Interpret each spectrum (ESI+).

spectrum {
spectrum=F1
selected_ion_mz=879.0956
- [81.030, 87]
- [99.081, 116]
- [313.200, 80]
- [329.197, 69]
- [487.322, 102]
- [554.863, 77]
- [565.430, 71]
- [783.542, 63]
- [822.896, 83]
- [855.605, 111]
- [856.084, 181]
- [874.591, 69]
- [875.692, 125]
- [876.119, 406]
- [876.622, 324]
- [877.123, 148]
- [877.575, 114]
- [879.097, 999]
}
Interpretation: Small ions: 99.081 C6H11O+. Retention 599 s.

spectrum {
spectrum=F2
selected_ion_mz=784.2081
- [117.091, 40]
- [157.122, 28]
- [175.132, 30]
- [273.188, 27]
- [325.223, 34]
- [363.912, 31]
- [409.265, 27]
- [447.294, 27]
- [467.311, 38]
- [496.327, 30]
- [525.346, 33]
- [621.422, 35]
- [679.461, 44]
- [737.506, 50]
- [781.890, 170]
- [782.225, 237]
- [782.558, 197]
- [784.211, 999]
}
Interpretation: Small ions: 157.122 C9H17O2+, 117.091 C6H13O2+. Retention 599 s.

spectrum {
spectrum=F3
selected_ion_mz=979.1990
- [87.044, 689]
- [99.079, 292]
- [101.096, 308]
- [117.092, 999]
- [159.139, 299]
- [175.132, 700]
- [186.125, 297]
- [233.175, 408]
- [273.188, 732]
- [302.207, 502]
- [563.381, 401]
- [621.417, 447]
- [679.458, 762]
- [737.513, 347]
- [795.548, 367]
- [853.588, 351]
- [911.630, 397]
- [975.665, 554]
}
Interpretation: Small ions: 117.092 C6H13O2+, 101.096 C6H13O+, 87.044 C4H7O2+. Retention 603 s.

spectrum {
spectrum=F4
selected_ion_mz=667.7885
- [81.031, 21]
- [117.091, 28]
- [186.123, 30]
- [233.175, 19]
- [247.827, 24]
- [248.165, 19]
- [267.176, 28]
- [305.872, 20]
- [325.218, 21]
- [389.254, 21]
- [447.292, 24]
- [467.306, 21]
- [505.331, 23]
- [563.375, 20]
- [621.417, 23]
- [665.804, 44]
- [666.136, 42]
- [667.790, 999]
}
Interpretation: Reads as inorganic or metal-containing ion. This scan alone may not settle the call. (p = 0.78). Retention 604 s.

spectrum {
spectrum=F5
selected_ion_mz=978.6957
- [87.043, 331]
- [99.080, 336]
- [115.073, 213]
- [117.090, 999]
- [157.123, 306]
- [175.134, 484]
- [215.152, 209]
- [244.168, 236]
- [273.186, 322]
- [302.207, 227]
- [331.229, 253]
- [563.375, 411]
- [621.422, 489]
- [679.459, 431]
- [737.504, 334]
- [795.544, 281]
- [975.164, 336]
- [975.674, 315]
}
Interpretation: Small ions: 99.080 C6H11O+, 87.043 C4H7O2+. Retention 604 s.

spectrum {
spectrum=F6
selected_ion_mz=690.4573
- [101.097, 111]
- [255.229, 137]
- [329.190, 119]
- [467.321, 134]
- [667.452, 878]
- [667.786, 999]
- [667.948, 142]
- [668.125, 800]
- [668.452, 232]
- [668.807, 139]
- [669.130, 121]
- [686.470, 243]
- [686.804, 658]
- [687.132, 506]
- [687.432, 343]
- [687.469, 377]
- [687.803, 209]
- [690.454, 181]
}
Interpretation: Small ions: 101.097 C6H13O+. Retention 605 s.

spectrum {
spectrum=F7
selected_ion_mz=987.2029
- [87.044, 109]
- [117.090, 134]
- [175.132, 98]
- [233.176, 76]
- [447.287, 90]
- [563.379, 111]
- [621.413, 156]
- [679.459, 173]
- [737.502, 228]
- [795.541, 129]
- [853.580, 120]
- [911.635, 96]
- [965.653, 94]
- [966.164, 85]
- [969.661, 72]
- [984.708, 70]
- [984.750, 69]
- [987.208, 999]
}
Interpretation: Small ions: 87.044 C4H7O2+. Retention 606 s.

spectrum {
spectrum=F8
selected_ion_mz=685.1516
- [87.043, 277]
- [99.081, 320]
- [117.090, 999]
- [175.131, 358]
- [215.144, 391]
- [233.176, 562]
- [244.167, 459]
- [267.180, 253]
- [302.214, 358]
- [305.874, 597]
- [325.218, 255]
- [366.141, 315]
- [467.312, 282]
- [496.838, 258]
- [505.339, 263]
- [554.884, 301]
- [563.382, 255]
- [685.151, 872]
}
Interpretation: Small ions: 99.081 C6H11O+, 87.043 C4H7O2+. Retention 611 s.

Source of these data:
Sample origin: Homo sapiens
MS platform: maXis
Study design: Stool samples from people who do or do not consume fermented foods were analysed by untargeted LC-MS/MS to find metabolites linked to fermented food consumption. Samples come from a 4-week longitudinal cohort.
Material: feces
Data set: Danone fermentation study
Repository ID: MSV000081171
